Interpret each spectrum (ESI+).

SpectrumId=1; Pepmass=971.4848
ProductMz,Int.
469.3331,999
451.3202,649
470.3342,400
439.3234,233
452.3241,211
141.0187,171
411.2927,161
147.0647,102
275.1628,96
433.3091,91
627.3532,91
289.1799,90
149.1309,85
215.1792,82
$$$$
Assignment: Likely formula C48H74O20 ([M+H]+, ion C48H75O20+). A better scan would help confirm this. Confidence 0.81. It comes off at 288 s.
Possible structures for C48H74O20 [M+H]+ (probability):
  CC1OC(OC2C(O)C(C(=O)O)OC(OC3CCC4(C)C(CCC5(C)C4CC=C4C6CC(C)(C)CCC6(C(=O)O)C(O)CC45C)C3(C)C=O)C2OC2OC(CO)C(O)C(O)C2O)C(O)C(O)C1O 0.17
  CC1OC(OC2C(OC3C(OC4CCC5(C)C(CCC6(C)C5CC=C5C7CC(C)(CO)C(O)CC78CC(OC8=O)C56C)C4(C)C)OC(C(=O)O)C(O)C3O)OC(CO)C(O)C2O)C(O)C(O)C1O 0.08
  none of these 0.75
Peak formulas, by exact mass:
  m/z 141.0187 C6H5O4+
  m/z 289.1799 C18H25O3+
  m/z 411.2927 C27H39O3+
  m/z 439.3234 C29H43O3+
  m/z 469.3331 C30H45O4+
  m/z 627.3532 C36H51O9+

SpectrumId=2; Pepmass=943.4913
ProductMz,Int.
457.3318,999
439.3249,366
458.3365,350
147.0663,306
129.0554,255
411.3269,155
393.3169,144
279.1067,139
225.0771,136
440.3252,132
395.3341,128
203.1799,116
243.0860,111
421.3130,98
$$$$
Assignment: Tentatively CC1OC(OC2C(OC(=O)C34CCC(C)(C)CC3C3=CCC5C6(C)CC(O)C(OC7OC(CO)C(O)C(O)C7O)C(C)(C(=O)O)C6CCC5(C)C3(C)CC4)OCC(O)C2O)C(O)C(O)C1O or a related isomer (C47H74O19, [M+H]+). Confidence 0.51. It comes off at 276 s.
Possible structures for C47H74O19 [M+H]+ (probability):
  Polygalasaponin e, CC1OC(OC2C(OC(=O)C34CCC(C)(C)CC3C3=CCC5C6(C)CC(O)C(O)C(C)(C(=O)O)C6CCC5(C)C3(C)CC4)OC(CO)C(O)C2O)C(O)C(O)C1OC1OCC(O)C(O)C1O 0.30
  CC1OC(OC2C(OC(=O)C34CCC(C)(C)CC3C3=CCC5C6(C)CC(O)C(OC7OC(CO)C(O)C(O)C7O)C(C)(C(=O)O)C6CCC5(C)C3(C)CC4)OCC(O)C2O)C(O)C(O)C1O 0.27
  none of these 0.43
Peak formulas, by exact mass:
  m/z 129.0554 C6H9O3+
  m/z 147.0663 C6H11O4+
  m/z 203.1799 C15H23+
  m/z 225.0771 C11H13O5+
  m/z 393.3169 C28H41O+
  m/z 395.3341 C28H43O+
  m/z 411.3269 C28H43O2+
  m/z 421.3130 C29H41O2+
  m/z 439.3249 C29H43O3+
  m/z 457.3318 C29H45O4+

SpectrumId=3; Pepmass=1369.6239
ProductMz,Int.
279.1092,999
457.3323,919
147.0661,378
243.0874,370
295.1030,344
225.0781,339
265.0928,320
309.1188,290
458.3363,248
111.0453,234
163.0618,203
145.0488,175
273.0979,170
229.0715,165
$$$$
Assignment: Low-mass fragments fit 111.0453 C6H7O2+. No confident formula. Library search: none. It comes off at 270 s.

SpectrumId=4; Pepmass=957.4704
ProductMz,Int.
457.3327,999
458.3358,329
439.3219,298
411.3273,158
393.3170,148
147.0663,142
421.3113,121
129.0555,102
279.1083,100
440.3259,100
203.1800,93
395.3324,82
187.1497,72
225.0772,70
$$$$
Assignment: Tentatively CC1OC(OC2C(OC(=O)C34CCC(C)(C)CC3C3=CCC5C6(C)CC(O)C(OC7OC(C(=O)O)C(O)C(O)C7O)C(C)(C(=O)O)C6CCC5(C)C3(C)CC4)OCC(O)C2O)C(O)C(O)C1O or a related isomer (C47H72O20, [M+H]+). Likely class: Prenol lipids. Confidence 0.52. It comes off at 274 s.
Possible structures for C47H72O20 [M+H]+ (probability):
  CC1OC(OC2C(OC(=O)C34CCC(C)(C)CC3C3=CCC5C6(C)CC(O)C(OC7OC(C(=O)O)C(O)C(O)C7O)C(C)(C(=O)O)C6CCC5(C)C3(C)CC4)OCC(O)C2O)C(O)C(O)C1O 0.41
  Celosin H, CC1(C)CCC2(C(=O)OC3OC(CO)C(O)C(O)C3O)CCC3(C)C(=CCC4C5(C)CC(O)C(OC6OC(C(=O)O)C(O)C(OC7OCC(O)C(O)C7O)C6O)C(C)(C=O)C5CCC43C)C2C1 0.03
  CC1OC(OC(=O)C23CCC(C)(C)CC2C2=CCC4C5(C)CC(O)C(OC6OC(C(=O)O)C(O)C(O)C6O)C(C)(C(=O)O)C5CCC4(C)C2(C)CC3)C(OC2OCC(O)C(O)C2O)C(O)C1O (in silico) 0.03
  none of these 0.53
Peak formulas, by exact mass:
  m/z 129.0555 C6H9O3+
  m/z 147.0663 C6H11O4+
  m/z 187.1497 C14H19+
  m/z 203.1800 C15H23+
  m/z 225.0772 C11H13O5+
  m/z 279.1083 C11H19O8+
  m/z 393.3170 C28H41O+
  m/z 395.3324 C28H43O+
  m/z 411.3273 C28H43O2+
  m/z 421.3113 C29H41O2+
  m/z 439.3219 C29H43O3+
  m/z 457.3327 C29H45O4+

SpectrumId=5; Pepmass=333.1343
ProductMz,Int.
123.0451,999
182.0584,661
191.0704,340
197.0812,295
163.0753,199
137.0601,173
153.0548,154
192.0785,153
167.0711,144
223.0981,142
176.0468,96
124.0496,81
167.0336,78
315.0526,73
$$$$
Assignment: Tentatively COc1cc(C2COc3cc(O)ccc3C2)c(O)c(OC)c1OC or a related isomer (C18H20O6, [M+H]+). Likely class: Isoflavonoids. Confidence 0.52. It comes off at 284 s.
Possible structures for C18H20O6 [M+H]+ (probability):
  COc1cc(C2COc3cc(O)ccc3C2)c(O)c(OC)c1OC 0.10
  5'-Hydroxy-3'-methoxysativan, COc1c(O)cc(C2COc3cc(O)ccc3C2)c(OC)c1OC 0.08
  Lonchocarpan, COc1cc(O)c(OC)c(OC)c1C1COc2cc(O)ccc2C1 0.08
  COc1cc(O)c(C2COc3cc(O)ccc3C2)c(OC)c1OC (in silico) 0.03
  none of these 0.71
Peak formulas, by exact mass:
  m/z 123.0451 C7H7O2+
  m/z 137.0601 C8H9O2+
  m/z 153.0548 C8H9O3+
  m/z 163.0753 C10H11O2+
  m/z 167.0711 C9H11O3+
  m/z 182.0584 C9H10O4+•
  m/z 191.0704 C11H11O3+
  m/z 192.0785 C11H12O3+•
  m/z 197.0812 C10H13O4+
  m/z 223.0981 C12H15O4+

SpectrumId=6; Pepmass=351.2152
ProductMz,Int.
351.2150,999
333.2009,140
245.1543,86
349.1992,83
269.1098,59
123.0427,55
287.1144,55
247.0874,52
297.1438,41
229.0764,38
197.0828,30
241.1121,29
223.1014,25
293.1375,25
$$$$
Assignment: Best ion formula, uncertain: C18H32NaO5+. It comes off at 285 s.

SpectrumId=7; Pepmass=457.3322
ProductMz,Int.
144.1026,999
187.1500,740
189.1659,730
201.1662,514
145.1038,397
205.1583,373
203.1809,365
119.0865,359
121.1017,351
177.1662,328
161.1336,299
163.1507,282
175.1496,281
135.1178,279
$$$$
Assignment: Likely formula C29H44O4 ([M+H]+, ion C29H45O4+). A better scan would help confirm this. Confidence 0.79. It comes off at 274 s.
Possible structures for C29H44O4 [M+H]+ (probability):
  30-Norhederagenin, C=C1CCC2(C(=O)O)CCC3(C)C(=CCC4C5(C)CCC(O)C(C)(CO)C5CCC43C)C2C1 0.17
  CC1CCCC2(C(=O)O)CCC3(C)C(=CCC4C5(C)CC(O)C(=O)C(C)(C)C5CCC43C)C12 0.03
  none of these 0.80
Peak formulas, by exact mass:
  m/z 119.0865 C9H11+
  m/z 121.1017 C9H13+
  m/z 135.1178 C10H15+
  m/z 161.1336 C12H17+
  m/z 175.1496 C13H19+
  m/z 187.1500 C14H19+
  m/z 189.1659 C14H21+
  m/z 203.1809 C15H23+

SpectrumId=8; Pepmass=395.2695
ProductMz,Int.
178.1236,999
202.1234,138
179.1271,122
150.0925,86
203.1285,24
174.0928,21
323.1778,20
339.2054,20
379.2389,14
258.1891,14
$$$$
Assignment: Likely formula C25H34N2O2 ([M+H]+, ion C25H35N2O2+). Confidence 0.72. It comes off at 265 s.
Peak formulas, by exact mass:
  m/z 150.0925 C9H12NO+
  m/z 178.1236 C11H16NO+
  m/z 202.1234 C13H16NO+

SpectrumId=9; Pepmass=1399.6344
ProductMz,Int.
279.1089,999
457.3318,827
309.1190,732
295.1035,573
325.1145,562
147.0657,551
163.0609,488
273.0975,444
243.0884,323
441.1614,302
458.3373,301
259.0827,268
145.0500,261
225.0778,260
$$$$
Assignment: No confident formula. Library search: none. It comes off at 266 s.

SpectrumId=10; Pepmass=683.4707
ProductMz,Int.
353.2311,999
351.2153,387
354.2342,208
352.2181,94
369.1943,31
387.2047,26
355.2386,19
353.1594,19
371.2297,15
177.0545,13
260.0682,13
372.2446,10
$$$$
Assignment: Best ion formula, uncertain: C36H68NaO10+. Confidence 0.52. It comes off at 284 s.
Peak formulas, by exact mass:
  m/z 351.2153 C18H32NaO5+
  m/z 353.2311 C18H34NaO5+

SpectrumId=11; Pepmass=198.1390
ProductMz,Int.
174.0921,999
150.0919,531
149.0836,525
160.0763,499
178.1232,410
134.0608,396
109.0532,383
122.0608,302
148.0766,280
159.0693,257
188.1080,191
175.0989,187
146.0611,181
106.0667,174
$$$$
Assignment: No confident formula. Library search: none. It comes off at 264 s.

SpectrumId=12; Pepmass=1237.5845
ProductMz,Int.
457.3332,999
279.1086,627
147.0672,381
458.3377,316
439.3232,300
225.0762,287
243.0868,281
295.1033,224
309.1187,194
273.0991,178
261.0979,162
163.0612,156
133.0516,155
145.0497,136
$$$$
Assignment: Tentatively CC1OC(OC2C(OC(=O)C34CCC(C)(C)CC3C3=CCC5C6(C)CC(O)C(OC7OC(CO)C(O)C(O)C7OC7OC(CO)C(O)C(O)C7O)C(C)(C(=O)O)C6CCC5(C)C3(C)CC4)OCC(O)C2O)C(O)C(O)C1OC1OCC(O)C(O)C1O or a related isomer (C58H92O28, [M+H]+). Likely class: Prenol lipids. Confidence 0.52. It comes off at 273 s.
Possible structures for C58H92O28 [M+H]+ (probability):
  CC1OC(OC2C(OC(=O)C34CCC(C)(C)CC3C3=CCC5C6(C)CC(O)C(OC7OC(COC8OC(CO)C(O)C(O)C8O)C(O)C(O)C7O)C(C)(C(=O)O)C6CCC5(C)C3(C)CC4)OCC(O)C2O)C(O)C(O)C1OC1OCC(O)C(O)C1O 0.30
  CC1OC(OC2C(OC(=O)C34CCC(C)(C)CC3C3=CCC5C6(C)CC(O)C(OC7OC(CO)C(O)C(O)C7OC7OC(CO)C(O)C(O)C7O)C(C)(C(=O)O)C6CCC5(C)C3(C)CC4)OCC(O)C2O)C(O)C(O)C1OC1OCC(O)C(O)C1O 0.27
  CC1OC(OC2C(OC(=O)C34CCC(C)(C)CC3C3=CCC5C6(C)CC(O)C(OC7OC(CO)C(O)C(OC8OC(CO)C(O)C(O)C8O)C7O)C(C)(C(=O)O)C6CCC5(C)C3(C)CC4)OCC(O)C2O)C(O)C(O)C1OC1OCC(O)C(O)C1O 0.03
  none of these 0.40
Peak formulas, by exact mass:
  m/z 145.0497 C6H9O4+
  m/z 163.0612 C6H11O5+
  m/z 225.0762 C11H13O5+
  m/z 243.0868 C11H15O6+
  m/z 261.0979 C11H17O7+
  m/z 273.0991 C12H17O7+
  m/z 279.1086 C11H19O8+
  m/z 295.1033 C11H19O9+
  m/z 309.1187 C12H21O9+
  m/z 439.3232 C29H43O3+
  m/z 457.3332 C29H45O4+

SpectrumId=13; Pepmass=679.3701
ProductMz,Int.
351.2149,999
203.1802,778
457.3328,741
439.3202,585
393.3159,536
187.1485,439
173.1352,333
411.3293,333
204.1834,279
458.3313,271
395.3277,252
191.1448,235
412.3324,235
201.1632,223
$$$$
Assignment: Best ion formula, uncertain: C36H55O12+. Confidence 0.54. It comes off at 275 s.
Peak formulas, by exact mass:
  m/z 187.1485 C14H19+
  m/z 191.1448 C13H19O+
  m/z 203.1802 C15H23+
  m/z 393.3159 C28H41O+
  m/z 411.3293 C28H43O2+
  m/z 457.3328 C29H45O4+

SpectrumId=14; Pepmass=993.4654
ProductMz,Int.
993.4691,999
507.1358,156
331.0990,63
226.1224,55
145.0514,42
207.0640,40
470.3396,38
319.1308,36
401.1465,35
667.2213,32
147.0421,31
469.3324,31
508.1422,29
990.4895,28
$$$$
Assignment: Best ion formula, uncertain: C48H74NaO20+. Confidence 0.66. It comes off at 288 s.
Possible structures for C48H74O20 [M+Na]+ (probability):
  CC1OC(OC2C(O)C(C(=O)O)OC(OC3CCC4(C)C(CCC5(C)C4CC=C4C6CC(C)(C)CCC6(C(=O)O)C(O)CC45C)C3(C)C=O)C2OC2OC(CO)C(O)C(O)C2O)C(O)C(O)C1O 0.29
  Uralsaponin S, CC1OC(OC2C(OC3C(OC4CCC5(C)C(CCC6(C)C5C(=O)C=C5C7CC(C)(C(=O)O)C(O)CC7(C)CCC56C)C4(C)C)OC(C(=O)O)C(O)C3O)OC(CO)C(O)C2O)C(O)C(O)C1O 0.06
  CC1OC(OC2C(OC3C(OC4CCC5(C)C(CCC6(C)C5CC=C5C7CC(C)(CO)C(O)CC78CC(OC8=O)C56C)C4(C)C)OC(C(=O)O)C(O)C3O)OC(CO)C(O)C2O)C(O)C(O)C1O 0.04
  CC1OC(OC2C(OC3C(OC4CCC5(C)C(CCC6(C)C5CC=C5C7CC(C)(C(=O)O)CC(=O)C7(C)CCC56C)C4(C)CO)OC(C(=O)O)C(O)C3O)OC(CO)C(O)C2O)C(O)C(O)C1O 0.03
  none of these 0.58
Peak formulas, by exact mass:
  m/z 147.0421 C7H8NaO2+
  m/z 207.0640 C9H12NaO4+
  m/z 226.1224 C12H18O4+•
  m/z 319.1308 C19H20NaO3+
  m/z 331.0990 C21H15O4+
  m/z 401.1465 C18H25O10+
  m/z 667.2213 C29H40NaO16+
  m/z 993.4691 precursor

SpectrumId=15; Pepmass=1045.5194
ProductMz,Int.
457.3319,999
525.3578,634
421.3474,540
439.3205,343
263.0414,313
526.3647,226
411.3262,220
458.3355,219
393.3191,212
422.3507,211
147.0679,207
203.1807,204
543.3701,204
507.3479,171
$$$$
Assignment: Likely formula C51H80O22 ([M+H]+, ion C51H81O22+). Confidence 0.75. It comes off at 279 s.
Peak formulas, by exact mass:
  m/z 203.1807 C15H23+
  m/z 263.0414 C9H11O9+
  m/z 393.3191 C28H41O+
  m/z 411.3262 C28H43O2+
  m/z 421.3474 C30H45O+
  m/z 439.3205 C29H43O3+
  m/z 457.3319 C29H45O4+
  m/z 507.3479 C33H47O4+

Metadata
Source: Ceratotherium simum simum
MS platform: maXis
Study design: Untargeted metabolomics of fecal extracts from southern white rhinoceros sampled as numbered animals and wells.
Sample: extract: methanol; method: C18 RP-UHPLC, positive mode, Bruker maXis Impact; material: feces
Title: SD Zoo - TheWilds - Maxis
